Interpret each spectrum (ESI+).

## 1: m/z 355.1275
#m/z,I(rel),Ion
90.975,0.12,
157.030,0.14,
181.125,0.12,
213.166,0.11,
221.107,0.10,
226.953,0.11,
233.075,0.07,
241.036,0.07,
244.954,0.08,
245.118,0.13,C15H17O3+
279.113,0.37,
279.955,0.15,
295.050,0.17,
295.147,0.06,
297.127,0.22,
309.142,0.10,
317.113,0.11,
323.100,1.00,C16H16N2NaO4+ (CH4O lost)
324.108,0.11,
355.128,0.32,C17H20N2NaO5+ (precursor)
ID: Ion C17H20N2NaO5+, likely [M+Na]+ of C17H20N2O5; structure open. Another ion of the same compound would help confirm this. It comes off at 177 s.

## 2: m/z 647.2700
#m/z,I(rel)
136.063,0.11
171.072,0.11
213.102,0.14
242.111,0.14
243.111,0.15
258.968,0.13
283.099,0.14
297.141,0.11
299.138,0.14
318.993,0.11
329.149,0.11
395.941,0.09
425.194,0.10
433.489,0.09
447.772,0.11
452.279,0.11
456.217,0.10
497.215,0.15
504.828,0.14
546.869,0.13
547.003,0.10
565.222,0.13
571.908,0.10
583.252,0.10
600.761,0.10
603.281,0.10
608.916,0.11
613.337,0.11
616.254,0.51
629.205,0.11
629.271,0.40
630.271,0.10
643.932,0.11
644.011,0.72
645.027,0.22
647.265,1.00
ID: Losses from the precursor: CO2 to 603.281, CH2O2 + H2O to 583.252. Formula: undetermined. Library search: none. It comes off at 188 s.

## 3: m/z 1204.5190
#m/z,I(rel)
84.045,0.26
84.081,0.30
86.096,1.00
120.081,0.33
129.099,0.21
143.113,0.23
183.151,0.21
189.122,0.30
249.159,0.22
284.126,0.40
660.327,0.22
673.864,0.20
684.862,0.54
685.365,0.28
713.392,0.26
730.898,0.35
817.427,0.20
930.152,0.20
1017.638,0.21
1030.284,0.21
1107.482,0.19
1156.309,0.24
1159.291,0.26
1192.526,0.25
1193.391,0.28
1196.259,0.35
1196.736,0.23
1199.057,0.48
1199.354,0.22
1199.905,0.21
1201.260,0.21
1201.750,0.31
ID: Fragments with one fitting formula: 86.096 C5H12N+, 84.081 C5H10N+. Commonly read as 86.096 (leucine or isoleucine immonium), 84.081 (lysine or pipecolate immonium), though other structures fit. Formula: undetermined. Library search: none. It comes off at 202 s.

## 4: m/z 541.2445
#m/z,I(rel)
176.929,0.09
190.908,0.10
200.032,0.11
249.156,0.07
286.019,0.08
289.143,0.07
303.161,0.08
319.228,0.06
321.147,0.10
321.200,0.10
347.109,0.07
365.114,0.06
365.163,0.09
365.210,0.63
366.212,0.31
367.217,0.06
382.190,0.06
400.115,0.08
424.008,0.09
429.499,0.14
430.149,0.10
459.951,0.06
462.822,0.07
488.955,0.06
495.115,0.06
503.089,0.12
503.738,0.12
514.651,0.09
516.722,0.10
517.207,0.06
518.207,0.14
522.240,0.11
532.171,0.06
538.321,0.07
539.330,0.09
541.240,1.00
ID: Ion formula probably C28H38NaO9+. This scan alone may not settle the call. It comes off at 265 s.

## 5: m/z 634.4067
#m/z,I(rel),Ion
159.090,0.11,
164.153,0.07,
165.087,0.53,
166.091,0.08,
170.997,0.10,
171.102,0.08,C9H15O3+
177.091,0.10,C11H13O2+
177.952,0.12,C3HNO6P+
184.073,1.00,C5H15NO4P+
185.079,0.23,C9H13O4+
249.184,0.08,C16H25O2+
262.189,0.07,
335.116,0.10,
358.226,0.10,
396.199,0.07,
416.898,0.11,
443.347,0.25,
459.285,0.06,C24H44O6P+
461.362,0.07,C29H49O4+
479.483,0.09,
491.288,0.06,
518.983,0.12,
534.966,0.07,
535.216,0.07,
535.291,0.07,
552.697,0.07,
553.326,0.06,C30H50O7P+ (C2H11NO2 lost)
565.139,0.08,
570.159,0.08,
577.751,0.08,
581.917,0.07,
587.080,0.08,
594.005,0.06,
617.375,0.08,C32H58O9P+ (NH3 lost)
632.334,0.07,
634.413,0.86,C32H61NO9P+ (precursor)
ID: Ion formula probably C32H61NO9P+. This scan alone may not settle the call. It comes off at 284 s.

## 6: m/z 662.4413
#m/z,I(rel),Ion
183.977,0.04,
184.073,1.00,C5H15NO4P+
185.078,0.06,
305.259,0.04,
309.203,0.03,
337.924,0.04,
354.703,0.04,
378.171,0.04,C16H29NO7P+
394.057,0.04,
406.286,0.05,
416.671,0.03,
418.970,0.04,
459.273,0.04,C20H44O9P+
479.334,0.03,
483.395,0.03,
505.147,0.03,
508.044,0.03,
526.378,0.03,
531.961,0.04,
560.913,0.03,
600.222,0.04,
601.818,0.05,
615.641,0.04,
620.768,0.04,
621.217,0.04,
622.023,0.03,
623.244,0.07,
627.050,0.04,
657.797,0.03,
658.921,0.03,
659.448,0.07,
662.442,0.81,C34H65NO9P+ (precursor)
ID: A weak lead: PS 28:0, C34H66NO10P, [M+H-H2O]+. It comes off at 305 s.

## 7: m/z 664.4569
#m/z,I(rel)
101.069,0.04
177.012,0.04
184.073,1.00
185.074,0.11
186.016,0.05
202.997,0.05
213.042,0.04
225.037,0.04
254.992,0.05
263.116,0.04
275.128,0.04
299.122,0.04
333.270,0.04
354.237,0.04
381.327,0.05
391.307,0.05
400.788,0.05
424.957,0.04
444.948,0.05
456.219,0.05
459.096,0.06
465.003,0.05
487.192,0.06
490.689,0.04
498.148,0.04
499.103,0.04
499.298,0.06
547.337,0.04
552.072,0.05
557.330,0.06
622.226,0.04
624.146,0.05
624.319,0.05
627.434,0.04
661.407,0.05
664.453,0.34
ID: Ranked ion formulas (unconfirmed): C34H67NO9P+ 0.13. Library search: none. It comes off at 311 s.

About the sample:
Species: Homo sapiens
Mass spectrometer: maXis
Preparation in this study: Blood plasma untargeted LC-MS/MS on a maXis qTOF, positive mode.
Material: blood plasma
Time: 480 min after dosing
Treatment: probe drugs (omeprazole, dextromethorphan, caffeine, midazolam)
Clinical group: before antibiotics
Dataset: INN - Drug Metabolism Blood
Repository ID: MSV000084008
